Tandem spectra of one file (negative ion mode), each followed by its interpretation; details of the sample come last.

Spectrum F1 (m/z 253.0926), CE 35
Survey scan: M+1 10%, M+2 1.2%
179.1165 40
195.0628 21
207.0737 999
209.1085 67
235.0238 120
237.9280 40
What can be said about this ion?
Ion formula probably C9H17O8-. Much of the strong signal is not assigned to this ion. It comes off at 1233 s.

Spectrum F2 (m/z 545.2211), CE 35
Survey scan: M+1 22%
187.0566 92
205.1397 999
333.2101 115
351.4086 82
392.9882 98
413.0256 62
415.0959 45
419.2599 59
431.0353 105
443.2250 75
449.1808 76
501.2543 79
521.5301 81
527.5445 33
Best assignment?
Tentative formulas, best first: C28H32F3N4O2S- 0.15. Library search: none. It comes off at 1253 s.

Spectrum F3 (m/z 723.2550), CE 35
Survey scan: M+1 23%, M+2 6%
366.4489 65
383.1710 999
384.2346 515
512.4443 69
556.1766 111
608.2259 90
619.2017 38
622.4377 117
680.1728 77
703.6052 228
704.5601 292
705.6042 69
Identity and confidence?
Tentative formulas, best first: C40H39N2O11- 0.40. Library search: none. It comes off at 1254 s.

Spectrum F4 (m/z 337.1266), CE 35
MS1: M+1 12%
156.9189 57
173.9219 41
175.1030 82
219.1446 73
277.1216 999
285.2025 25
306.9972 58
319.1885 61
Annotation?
Tentative formulas, best first: C13H25N2O4S2- 0.36. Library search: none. It comes off at 1270 s.

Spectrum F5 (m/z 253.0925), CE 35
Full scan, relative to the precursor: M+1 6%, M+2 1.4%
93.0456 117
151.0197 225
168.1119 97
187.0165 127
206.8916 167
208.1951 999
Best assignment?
Ion formula probably C9H17O8-. Much of the strong signal is not assigned to this ion. It comes off at 1284 s.

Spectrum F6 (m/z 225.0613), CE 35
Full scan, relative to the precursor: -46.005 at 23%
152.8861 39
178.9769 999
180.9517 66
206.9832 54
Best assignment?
Ion formula probably C7H13O8-. A better scan would help confirm this. Much of the strong signal is not assigned to this ion. It comes off at 1304 s.

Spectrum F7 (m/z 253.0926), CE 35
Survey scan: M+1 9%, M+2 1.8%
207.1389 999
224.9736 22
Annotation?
Ion formula probably C9H17O8-. Much of the strong signal is not assigned to this ion. It comes off at 1305 s.

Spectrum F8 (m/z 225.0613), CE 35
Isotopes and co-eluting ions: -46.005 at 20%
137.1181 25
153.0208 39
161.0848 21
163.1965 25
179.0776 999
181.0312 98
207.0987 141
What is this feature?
Ion formula probably C7H13O8-. A better scan would help confirm this. Much of the strong signal is not assigned to this ion. It comes off at 1307 s.

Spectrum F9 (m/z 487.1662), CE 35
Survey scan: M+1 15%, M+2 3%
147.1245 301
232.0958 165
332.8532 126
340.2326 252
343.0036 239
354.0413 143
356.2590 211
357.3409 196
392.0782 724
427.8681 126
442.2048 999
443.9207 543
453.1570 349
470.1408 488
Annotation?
Losses from the precursor: NH3 to 470.1408. No confident formula. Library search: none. It comes off at 1315 s.

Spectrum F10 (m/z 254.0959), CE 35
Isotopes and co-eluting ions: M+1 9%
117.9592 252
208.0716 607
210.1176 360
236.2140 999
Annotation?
Ion formula probably C9H17O8-. The selected precursor is its M+1 isotope peak. It comes off at 1333 s.

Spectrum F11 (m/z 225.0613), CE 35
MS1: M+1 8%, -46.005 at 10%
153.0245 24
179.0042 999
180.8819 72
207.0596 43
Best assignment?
Composition C7H13O8-; not identified further. A better scan would help confirm this. Much of the strong signal is not assigned to this ion. It comes off at 1337 s.

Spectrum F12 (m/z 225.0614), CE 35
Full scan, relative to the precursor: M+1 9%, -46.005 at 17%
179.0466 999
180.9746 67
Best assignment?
Ion formula probably C7H13O8-. A better scan would help confirm this. Much of the strong signal is not assigned to this ion. It comes off at 1338 s.

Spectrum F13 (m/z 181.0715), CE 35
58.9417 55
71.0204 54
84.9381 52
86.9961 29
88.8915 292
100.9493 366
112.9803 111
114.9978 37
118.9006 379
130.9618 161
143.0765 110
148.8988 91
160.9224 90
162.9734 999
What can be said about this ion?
Ion formula probably C6H13O6-. Much of the strong signal is not assigned to this ion. The spectrum may be mixed. It comes off at 1358 s.

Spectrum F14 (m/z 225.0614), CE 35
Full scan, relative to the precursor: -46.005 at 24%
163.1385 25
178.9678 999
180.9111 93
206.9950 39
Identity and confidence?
Ion formula probably C7H13O8-. A better scan would help confirm this. Much of the strong signal is not assigned to this ion. It comes off at 1360 s.

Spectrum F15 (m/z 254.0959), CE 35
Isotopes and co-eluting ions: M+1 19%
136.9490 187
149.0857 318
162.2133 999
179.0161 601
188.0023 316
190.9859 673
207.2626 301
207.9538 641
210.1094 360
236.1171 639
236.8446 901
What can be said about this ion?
Ion formula probably C9H17O8-. The selected precursor is its M+1 isotope peak. It comes off at 1362 s.

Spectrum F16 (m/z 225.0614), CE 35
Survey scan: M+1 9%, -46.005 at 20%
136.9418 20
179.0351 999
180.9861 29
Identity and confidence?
Ion formula probably C7H13O8-. A better scan would help confirm this. Much of the strong signal is not assigned to this ion. It comes off at 1362 s.

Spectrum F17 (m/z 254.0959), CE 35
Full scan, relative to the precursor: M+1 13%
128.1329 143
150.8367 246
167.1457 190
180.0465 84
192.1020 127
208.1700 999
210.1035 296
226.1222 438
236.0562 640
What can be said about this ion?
Ion formula probably C9H17O8-. The selected precursor is its M+1 isotope peak. It comes off at 1365 s.

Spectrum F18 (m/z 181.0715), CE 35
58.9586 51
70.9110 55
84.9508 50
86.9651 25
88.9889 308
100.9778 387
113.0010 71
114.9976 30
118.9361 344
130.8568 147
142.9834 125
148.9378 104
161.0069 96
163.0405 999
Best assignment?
Ion formula probably C6H13O6-. Much of the strong signal is not assigned to this ion. The spectrum may be mixed. It comes off at 1366 s.

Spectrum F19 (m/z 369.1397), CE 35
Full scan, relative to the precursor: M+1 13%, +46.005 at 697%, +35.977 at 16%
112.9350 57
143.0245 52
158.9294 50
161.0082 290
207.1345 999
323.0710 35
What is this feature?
Tentative formulas, best first: C15H21N4O7- 0.10. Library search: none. It comes off at 1385 s.

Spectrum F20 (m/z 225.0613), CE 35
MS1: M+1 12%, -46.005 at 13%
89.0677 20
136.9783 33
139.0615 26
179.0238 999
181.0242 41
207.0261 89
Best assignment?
Ion formula probably C7H13O8-. A better scan would help confirm this. Much of the strong signal is not assigned to this ion. It comes off at 1389 s.

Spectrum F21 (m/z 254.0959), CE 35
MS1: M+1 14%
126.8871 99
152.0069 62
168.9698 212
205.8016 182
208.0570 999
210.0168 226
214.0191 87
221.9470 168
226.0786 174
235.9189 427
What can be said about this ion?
Ion formula probably C9H17O8-. The selected precursor is its M+1 isotope peak. It comes off at 1390 s.

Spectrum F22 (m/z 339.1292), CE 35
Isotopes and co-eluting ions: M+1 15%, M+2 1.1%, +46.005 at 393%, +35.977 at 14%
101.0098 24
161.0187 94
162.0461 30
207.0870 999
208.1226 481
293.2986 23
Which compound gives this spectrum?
Ion formula probably C13H23O10-. A better scan would help confirm this. It comes off at 1395 s.
Peak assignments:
- 207.0870 = C8H15O6-

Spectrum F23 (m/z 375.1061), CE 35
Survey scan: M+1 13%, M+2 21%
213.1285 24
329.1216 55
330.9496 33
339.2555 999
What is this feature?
Ion formula probably C13H24ClO10-. This ion alone may not settle the call. Much of the strong signal is not assigned to this ion. It comes off at 1396 s.

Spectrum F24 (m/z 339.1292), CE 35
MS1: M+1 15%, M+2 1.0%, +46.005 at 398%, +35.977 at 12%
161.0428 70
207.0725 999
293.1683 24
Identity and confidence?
Ion formula probably C13H23O10-. A better scan would help confirm this. It comes off at 1400 s.

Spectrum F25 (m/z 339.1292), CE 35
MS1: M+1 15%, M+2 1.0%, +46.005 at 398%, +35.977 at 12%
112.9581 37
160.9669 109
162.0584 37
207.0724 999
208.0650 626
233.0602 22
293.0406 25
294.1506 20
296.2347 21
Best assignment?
Ion formula probably C13H23O10-. A better scan would help confirm this. It comes off at 1400 s.

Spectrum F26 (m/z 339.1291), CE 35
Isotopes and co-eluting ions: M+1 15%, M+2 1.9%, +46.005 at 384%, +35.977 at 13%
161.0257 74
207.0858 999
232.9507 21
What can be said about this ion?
Ion formula probably C13H23O10-. A better scan would help confirm this. It comes off at 1402 s.

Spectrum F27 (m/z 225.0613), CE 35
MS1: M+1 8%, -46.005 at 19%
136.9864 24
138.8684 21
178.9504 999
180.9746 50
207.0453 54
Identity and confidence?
Ion formula probably C7H13O8-. Much of the strong signal is not assigned to this ion. It comes off at 1414 s.

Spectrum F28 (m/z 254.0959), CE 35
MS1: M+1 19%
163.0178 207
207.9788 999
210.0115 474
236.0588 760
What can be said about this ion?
Ion formula probably C9H17O8-. The selected precursor is its M+1 isotope peak. It comes off at 1415 s.

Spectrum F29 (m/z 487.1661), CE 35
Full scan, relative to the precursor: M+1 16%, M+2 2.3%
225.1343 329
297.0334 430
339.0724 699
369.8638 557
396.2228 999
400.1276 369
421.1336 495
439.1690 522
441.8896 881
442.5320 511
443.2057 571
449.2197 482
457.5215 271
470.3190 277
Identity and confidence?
Ion formula probably C18H31O15-. Much of the strong signal is not assigned to this ion. It comes off at 1420 s.

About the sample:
Listed for the study as a whole: Petroselinum crispum, blank sample
Mass spectrometer: LTQ-FT (Thermo Fisher Scientific)
This injection: cultivar: Paramount; treatment: cultivation shelf grown, 15N labeled; tissue: shoot; organism: Petroselinum crispum
Dataset: LC-MS analysis of parsley
